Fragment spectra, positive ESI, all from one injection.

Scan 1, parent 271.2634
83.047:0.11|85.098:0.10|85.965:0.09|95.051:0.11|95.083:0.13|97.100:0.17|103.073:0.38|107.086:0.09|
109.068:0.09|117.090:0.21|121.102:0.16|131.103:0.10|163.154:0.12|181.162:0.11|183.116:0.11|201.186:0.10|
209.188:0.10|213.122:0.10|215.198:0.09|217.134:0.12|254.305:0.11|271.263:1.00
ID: Fragments with one fitting formula: 97.100 C7H13+. RT 480 s.

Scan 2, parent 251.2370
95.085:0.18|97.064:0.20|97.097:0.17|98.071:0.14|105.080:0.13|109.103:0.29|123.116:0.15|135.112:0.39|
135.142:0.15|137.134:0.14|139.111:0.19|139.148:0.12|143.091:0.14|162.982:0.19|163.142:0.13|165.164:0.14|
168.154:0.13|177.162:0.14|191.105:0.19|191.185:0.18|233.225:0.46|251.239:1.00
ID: Composition C17H31O+; not identified further. A better scan would help confirm this. RT 452 s.

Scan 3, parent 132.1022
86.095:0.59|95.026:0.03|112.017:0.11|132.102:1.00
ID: Composition C6H14NO2+; not identified further. A better scan would help confirm this. RT 355 s.

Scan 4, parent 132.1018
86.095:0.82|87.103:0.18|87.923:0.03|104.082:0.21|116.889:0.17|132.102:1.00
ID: Tentatively Leucine, CC(C)CC(N)C(=O)O or a related isomer (C6H13NO2, [M+H]+). Class: Carboxylic acids and derivatives. A better scan would help confirm this. RT 357 s.
Assigned peaks: 86.095 C5H12N+ loss of CH2O2 | 132.102 C6H14NO2+ precursor
Candidates for C6H13NO2 [M+H]+, with the chance of each: Leucine, CC(C)CC(N)C(=O)O, p=0.56 | Isoleucine, CCC(C)C(N)C(=O)O, p=0.06 | other, p=0.38

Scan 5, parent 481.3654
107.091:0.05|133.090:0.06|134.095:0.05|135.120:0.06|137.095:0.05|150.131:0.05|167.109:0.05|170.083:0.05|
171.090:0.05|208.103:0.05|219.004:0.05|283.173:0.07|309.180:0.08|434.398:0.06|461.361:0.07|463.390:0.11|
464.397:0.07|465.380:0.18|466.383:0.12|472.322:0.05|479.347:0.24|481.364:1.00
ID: Composition C30H50NaO3+; not identified further. This ion alone may not settle the call. RT 491 s.

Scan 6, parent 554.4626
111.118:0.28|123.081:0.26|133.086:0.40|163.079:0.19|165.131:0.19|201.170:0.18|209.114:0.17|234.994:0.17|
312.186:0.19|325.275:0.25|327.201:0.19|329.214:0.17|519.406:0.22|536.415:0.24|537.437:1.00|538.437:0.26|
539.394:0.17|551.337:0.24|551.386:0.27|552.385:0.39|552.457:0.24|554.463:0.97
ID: Composition C29H64NO8+; not identified further. A better scan would help confirm this. Much of the strong signal is not assigned to this ion. RT 468 s.

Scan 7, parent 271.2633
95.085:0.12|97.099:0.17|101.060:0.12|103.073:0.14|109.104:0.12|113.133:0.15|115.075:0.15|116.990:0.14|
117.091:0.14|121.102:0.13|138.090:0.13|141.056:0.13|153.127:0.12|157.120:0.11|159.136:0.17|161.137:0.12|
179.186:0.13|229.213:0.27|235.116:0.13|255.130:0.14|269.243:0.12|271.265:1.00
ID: Ion formula probably C17H35O2+. Much of the strong signal is not assigned to this ion. RT 477 s.

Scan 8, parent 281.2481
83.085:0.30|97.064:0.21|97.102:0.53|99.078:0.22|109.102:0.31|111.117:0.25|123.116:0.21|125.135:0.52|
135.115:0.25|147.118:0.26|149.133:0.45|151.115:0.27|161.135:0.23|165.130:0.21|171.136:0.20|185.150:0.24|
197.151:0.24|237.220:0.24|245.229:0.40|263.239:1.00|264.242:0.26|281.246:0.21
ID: Composition C18H33O2+; not identified further. A better scan would help confirm this. RT 370 s.

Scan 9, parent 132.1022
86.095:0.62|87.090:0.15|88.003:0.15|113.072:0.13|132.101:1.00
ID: Composition C6H14NO2+; not identified further. A better scan would help confirm this. RT 478 s.

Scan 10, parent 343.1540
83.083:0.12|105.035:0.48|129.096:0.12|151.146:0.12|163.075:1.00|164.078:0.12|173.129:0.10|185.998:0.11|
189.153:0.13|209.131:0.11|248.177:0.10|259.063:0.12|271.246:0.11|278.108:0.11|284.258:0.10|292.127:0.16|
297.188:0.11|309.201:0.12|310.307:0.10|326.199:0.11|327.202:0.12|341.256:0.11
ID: Likely Di(propylene glycol) dibenzoate, CC(COCC(C)OC(=O)c1ccccc1)OC(=O)c1ccccc1 or a close isomer (C20H22O5, [M+H]+). Much of the strong signal is not assigned to this ion. RT 491 s.

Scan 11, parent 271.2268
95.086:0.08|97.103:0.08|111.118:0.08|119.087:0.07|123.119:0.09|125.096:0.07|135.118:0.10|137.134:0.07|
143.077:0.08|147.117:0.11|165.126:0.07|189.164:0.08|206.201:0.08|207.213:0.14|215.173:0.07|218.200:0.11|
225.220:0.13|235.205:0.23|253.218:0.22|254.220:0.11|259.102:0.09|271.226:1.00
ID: Composition C16H31O3+; not identified further. RT 359 s.

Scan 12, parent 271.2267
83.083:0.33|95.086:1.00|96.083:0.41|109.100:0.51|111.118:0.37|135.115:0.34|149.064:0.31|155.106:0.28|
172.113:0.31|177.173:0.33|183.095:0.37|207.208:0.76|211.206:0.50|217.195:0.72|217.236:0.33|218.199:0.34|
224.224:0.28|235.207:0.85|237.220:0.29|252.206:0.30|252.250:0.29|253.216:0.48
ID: Composition C16H31O3+; not identified further. Much of the strong signal is not assigned to this ion. RT 377 s.

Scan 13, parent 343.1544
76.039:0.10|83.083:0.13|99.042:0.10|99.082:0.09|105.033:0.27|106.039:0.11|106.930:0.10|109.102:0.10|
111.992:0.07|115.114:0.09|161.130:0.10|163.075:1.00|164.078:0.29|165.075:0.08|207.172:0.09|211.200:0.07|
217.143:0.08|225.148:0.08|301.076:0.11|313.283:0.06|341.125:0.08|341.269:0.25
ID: Likely Di(propylene glycol) dibenzoate, CC(COCC(C)OC(=O)c1ccccc1)OC(=O)c1ccccc1 or a close isomer (C20H22O5, [M+H]+). RT 493 s.
Assigned peaks: 105.033 C7H5O+ | 109.102 C8H13+ | 163.075 C10H11O2+ | 165.075 C6H13O5+
Candidates for C20H22O5 [M+H]+, with the chance of each: Di(propylene glycol) dibenzoate, CC(COCC(C)OC(=O)c1ccccc1)OC(=O)c1ccccc1, p=0.43 | 2-(2-benzoyloxypropoxy)propyl benzoate, CC(COC(=O)c1ccccc1)OCC(C)OC(=O)c1ccccc1, p=0.06 | 3-(3-benzoyloxypropoxy)propyl benzoate, O=C(OCCCOCCCOC(=O)c1ccccc1)c1ccccc1, p=0.05 | other, p=0.46

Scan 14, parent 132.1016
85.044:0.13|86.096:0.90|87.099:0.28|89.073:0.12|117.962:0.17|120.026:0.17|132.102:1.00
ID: C6H14NO2+; most likely C6H13NO2 as [M+H]+. No structure assigned. Class: Carboxylic acids and derivatives. A better scan would help confirm this. RT 461 s.
Assigned peaks: 86.096 C5H12N+ loss of CH2O2 | 132.102 C6H14NO2+ precursor
Candidates for C6H13NO2 [M+H]+, with the chance of each: Leucine, CC(C)CC(N)C(=O)O, p=0.45 | Isoleucine, CCC(C)C(N)C(=O)O, p=0.09 | other, p=0.46

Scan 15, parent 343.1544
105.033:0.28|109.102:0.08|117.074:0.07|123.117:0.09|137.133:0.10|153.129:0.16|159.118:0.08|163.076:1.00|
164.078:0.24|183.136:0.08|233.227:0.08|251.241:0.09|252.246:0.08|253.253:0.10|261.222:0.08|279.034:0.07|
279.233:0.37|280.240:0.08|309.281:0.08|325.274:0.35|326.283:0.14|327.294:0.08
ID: Tentatively Di(propylene glycol) dibenzoate, CC(COCC(C)OC(=O)c1ccccc1)OC(=O)c1ccccc1 or a related isomer (C20H22O5, [M+H]+). RT 458 s.
Assigned peaks: 105.033 C7H5O+ | 109.102 C8H13+ | 123.117 C9H15+ | 137.133 C10H17+ | 159.118 C12H15+ | 163.076 C10H11O2+
Candidates for C20H22O5 [M+H]+, with the chance of each: Di(propylene glycol) dibenzoate, CC(COCC(C)OC(=O)c1ccccc1)OC(=O)c1ccccc1, p=0.43 | 3-(3-benzoyloxypropoxy)propyl benzoate, O=C(OCCCOCCCOC(=O)c1ccccc1)c1ccccc1, p=0.08 | 2-(2-benzoyloxypropoxy)propyl benzoate, CC(COC(=O)c1ccccc1)OCC(C)OC(=O)c1ccccc1, p=0.07 | other, p=0.42

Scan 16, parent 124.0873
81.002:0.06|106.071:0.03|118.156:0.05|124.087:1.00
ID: Composition C6H10N3+; not identified further. A better scan would help confirm this. RT 518 s.

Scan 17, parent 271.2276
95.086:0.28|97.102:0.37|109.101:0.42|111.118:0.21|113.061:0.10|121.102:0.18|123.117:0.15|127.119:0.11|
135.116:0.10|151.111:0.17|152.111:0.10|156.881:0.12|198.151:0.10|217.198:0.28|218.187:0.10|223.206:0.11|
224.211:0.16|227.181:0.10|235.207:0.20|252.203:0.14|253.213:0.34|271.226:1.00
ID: Composition C16H31O3+; not identified further. RT 355 s.

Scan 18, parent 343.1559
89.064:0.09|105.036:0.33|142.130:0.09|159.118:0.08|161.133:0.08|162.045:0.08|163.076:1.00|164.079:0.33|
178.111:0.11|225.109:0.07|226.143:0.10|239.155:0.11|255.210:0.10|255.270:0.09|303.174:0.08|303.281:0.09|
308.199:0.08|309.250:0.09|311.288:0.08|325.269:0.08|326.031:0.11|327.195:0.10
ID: Likely Di(propylene glycol) dibenzoate, CC(COCC(C)OC(=O)c1ccccc1)OC(=O)c1ccccc1 or a close isomer (C20H22O5, [M+H]+). Much of the strong signal is not assigned to this ion. RT 497 s.

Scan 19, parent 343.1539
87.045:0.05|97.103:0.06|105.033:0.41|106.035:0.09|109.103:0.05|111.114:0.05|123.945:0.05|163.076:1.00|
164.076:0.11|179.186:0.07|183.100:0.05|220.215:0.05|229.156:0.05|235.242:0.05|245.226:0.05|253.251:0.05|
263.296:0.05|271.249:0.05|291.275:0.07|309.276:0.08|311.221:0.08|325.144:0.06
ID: [M+H]+ of C20H22O5; best candidate, uncertain: Di(propylene glycol) dibenzoate, CC(COCC(C)OC(=O)c1ccccc1)OC(=O)c1ccccc1. Class: Benzene and substituted derivatives. RT 440 s.
Assigned peaks: 87.045 C4H7O2+ | 105.033 C7H5O+ | 163.076 C10H11O2+ | 325.144 C20H21O4+ loss of H2O
Candidates for C20H22O5 [M+H]+, with the chance of each: Di(propylene glycol) dibenzoate, CC(COCC(C)OC(=O)c1ccccc1)OC(=O)c1ccccc1, p=0.54 | 2-(2-benzoyloxypropoxy)propyl benzoate, CC(COC(=O)c1ccccc1)OCC(C)OC(=O)c1ccccc1, p=0.08 | 3-(3-benzoyloxypropoxy)propyl benzoate, O=C(OCCCOCCCOC(=O)c1ccccc1)c1ccccc1, p=0.06 | other, p=0.32

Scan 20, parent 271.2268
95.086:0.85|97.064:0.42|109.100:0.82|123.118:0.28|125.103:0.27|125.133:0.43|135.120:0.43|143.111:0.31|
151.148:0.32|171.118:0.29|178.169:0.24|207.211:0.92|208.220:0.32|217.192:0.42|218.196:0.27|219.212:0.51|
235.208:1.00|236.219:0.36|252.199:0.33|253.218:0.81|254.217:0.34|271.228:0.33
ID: Composition C16H31O3+; not identified further. RT 375 s.

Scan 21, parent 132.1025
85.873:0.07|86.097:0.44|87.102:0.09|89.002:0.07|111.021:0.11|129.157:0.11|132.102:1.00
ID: Composition C6H14NO2+; not identified further. A better scan would help confirm this. RT 458 s.

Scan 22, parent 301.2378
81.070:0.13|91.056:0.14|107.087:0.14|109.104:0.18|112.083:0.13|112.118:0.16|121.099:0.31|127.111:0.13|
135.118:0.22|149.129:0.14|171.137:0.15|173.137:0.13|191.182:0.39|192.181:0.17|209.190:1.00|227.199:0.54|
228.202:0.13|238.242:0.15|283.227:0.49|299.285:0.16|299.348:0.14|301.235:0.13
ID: A weak lead: MG 14:1, C17H32O4, [M+H]+. Much of the strong signal is not assigned to this ion. RT 371 s.

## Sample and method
Organism or sample type: Homo sapiens
Instrument: maXis
Preparation in this study: Swabs of body sites and surfboard extracted; C18 reversed-phase LC-MS in positive mode on a maXis QTOF.
Study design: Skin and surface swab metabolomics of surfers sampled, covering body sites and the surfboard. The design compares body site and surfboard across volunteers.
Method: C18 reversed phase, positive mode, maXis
Material: skin swab: Chest
Data set: Surferbiome Ireland
MassIVE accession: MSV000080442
